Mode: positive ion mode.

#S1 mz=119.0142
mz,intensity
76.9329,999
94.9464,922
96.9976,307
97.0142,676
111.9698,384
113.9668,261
Reads as inorganic or metal-containing ion. Confidence 0.80. Elutes at 11.5 min.

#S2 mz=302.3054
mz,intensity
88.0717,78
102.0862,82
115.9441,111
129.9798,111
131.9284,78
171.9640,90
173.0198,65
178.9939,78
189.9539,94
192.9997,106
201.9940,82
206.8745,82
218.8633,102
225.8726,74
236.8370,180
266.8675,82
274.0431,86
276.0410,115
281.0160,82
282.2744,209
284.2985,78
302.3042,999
Best ion formula, uncertain: C18H40NO2+. Elutes at 11.6 min.

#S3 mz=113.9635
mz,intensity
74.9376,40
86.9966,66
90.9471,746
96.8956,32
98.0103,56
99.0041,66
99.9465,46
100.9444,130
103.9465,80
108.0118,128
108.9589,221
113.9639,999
Reads as inorganic or metal-containing ion. Confidence 0.80. Elutes at 11.6 min.

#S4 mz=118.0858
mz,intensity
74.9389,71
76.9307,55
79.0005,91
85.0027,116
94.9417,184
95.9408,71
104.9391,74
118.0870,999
Best ion formula, uncertain: C5H12NO2+. A better scan would help confirm this. Elutes at 11.7 min.

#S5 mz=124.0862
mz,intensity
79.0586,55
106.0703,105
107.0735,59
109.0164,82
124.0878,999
The ion is C6H10N3+. A better scan would help confirm this. Elutes at 11.8 min.

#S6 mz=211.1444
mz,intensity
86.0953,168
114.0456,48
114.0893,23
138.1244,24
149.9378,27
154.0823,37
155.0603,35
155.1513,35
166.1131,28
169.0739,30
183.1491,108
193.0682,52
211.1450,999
Likely formula C11H18N2O2 ([M+H]+, ion C11H19N2O2+). Confidence 0.87. Elutes at 11.9 min.
Candidates for C11H18N2O2 [M+H]+, with the chance of each: Cyclo(proline-leucine), CC(C)CC1NC(=O)C2CCCN2C1=O 23%; something else 77%
Peak formulas, by exact mass: 86.0953 = C5H12N+; 183.1491 = C10H19N2O+ (CO lost); 211.1450 = precursor

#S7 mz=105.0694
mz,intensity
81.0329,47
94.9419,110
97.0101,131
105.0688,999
Best ion formula, uncertain: C8H9+. A better scan would help confirm this. Elutes at 12.0 min.

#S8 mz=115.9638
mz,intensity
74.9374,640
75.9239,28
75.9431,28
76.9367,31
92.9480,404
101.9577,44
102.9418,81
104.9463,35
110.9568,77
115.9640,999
Reads as inorganic or metal-containing ion. Confidence 0.80. Elutes at 12.1 min.

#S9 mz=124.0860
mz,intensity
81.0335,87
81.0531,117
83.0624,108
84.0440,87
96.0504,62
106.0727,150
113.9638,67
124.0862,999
The ion is C6H10N3+. A better scan would help confirm this. Elutes at 12.3 min.

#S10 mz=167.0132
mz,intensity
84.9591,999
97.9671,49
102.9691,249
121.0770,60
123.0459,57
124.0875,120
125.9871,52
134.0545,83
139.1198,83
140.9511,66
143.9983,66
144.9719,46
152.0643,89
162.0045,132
Reads as calcium adduct ion (CaC5H7N2O2+). Confidence 0.89. Elutes at 12.4 min.

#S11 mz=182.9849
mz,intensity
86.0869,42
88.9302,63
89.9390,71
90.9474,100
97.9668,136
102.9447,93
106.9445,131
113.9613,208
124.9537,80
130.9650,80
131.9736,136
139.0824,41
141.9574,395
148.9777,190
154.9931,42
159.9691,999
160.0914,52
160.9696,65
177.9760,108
Reads as inorganic or metal-containing ion. Confidence 0.80. Elutes at 12.6 min.

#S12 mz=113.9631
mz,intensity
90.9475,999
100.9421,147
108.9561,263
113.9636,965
Reads as inorganic or metal-containing ion. Confidence 0.80. Elutes at 12.6 min.

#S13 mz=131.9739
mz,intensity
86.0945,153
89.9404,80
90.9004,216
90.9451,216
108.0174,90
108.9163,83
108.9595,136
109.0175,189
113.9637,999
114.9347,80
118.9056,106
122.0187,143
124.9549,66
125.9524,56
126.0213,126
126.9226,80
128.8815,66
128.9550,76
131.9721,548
Reads as iron adduct ion (FeC2H6NO2+). A better scan would help confirm this. Confidence 0.94. Elutes at 12.6 min.

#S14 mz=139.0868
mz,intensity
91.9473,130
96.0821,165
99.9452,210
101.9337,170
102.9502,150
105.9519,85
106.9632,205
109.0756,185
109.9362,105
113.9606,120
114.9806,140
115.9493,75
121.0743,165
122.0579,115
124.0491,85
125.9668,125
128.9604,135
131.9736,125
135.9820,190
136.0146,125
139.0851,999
The ion is C7H11N2O+. A better scan would help confirm this. Some main peaks are unassigned, so the spectrum may be mixed. Elutes at 12.8 min.

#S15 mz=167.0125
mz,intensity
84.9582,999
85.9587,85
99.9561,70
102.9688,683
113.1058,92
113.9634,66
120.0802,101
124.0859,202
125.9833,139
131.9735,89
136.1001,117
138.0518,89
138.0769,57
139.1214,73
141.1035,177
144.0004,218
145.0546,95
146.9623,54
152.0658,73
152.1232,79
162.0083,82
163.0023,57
Reads as calcium adduct ion (CaC5H7N2O2+). A better scan would help confirm this. Confidence 0.87. Elutes at 12.8 min.

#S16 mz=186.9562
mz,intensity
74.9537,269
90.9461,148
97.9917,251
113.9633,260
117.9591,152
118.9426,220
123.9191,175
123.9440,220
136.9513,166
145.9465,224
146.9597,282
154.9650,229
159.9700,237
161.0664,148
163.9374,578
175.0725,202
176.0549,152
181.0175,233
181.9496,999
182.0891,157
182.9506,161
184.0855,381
Reads as inorganic or metal-containing ion. A better scan would help confirm this. Confidence 0.78. Elutes at 12.9 min.

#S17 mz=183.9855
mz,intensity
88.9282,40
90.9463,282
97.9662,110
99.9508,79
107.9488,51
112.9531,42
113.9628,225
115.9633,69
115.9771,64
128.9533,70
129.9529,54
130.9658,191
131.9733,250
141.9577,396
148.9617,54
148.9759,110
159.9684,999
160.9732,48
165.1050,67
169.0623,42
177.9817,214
Reads as inorganic or metal-containing ion. Confidence 0.80. Elutes at 12.9 min.

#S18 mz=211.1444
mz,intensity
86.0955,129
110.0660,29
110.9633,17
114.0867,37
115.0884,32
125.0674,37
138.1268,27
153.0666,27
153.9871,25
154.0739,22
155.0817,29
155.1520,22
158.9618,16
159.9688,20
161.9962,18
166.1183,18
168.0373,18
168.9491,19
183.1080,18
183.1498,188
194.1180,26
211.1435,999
[M+H]+ of C11H18N2O2; a weak lead is Cyclo(proline-leucine), CC(C)CC1NC(=O)C2CCCN2C1=O or something close to it. Confidence 0.57. Elutes at 13.0 min.
Candidates for C11H18N2O2 [M+H]+, with the chance of each: Cyclo(proline-leucine), CC(C)CC1NC(=O)C2CCCN2C1=O 57%; CCCCC1NC(=O)C2CCCN2C1=O 3%; something else 40%
Peak formulas, by exact mass: 86.0955 = C5H12N+; 138.1268 = C9H16N+ (C2H3NO2 lost); 153.0666 = C7H9N2O2+ (C4H10 lost); 155.0817 = C7H11N2O2+ (C4H8 lost); 183.1498 = C10H19N2O+ (CO lost); 194.1180 = C11H16NO2+ (NH3 lost); 211.1435 = precursor

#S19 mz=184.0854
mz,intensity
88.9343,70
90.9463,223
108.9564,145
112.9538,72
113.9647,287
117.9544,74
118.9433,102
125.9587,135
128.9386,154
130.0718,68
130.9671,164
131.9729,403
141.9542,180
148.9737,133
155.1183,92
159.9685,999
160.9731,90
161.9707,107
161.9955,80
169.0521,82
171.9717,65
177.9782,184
Reads as inorganic or metal-containing ion. Confidence 0.80. Elutes at 13.0 min.

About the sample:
Organism listed for the study: Escherichia coli
Mass spectrometer: maXis 4G
Preparation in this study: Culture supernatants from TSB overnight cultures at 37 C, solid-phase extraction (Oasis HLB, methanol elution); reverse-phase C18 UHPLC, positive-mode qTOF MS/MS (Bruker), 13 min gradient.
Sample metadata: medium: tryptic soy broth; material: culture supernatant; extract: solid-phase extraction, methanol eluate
Project: AMG Bloom Attack
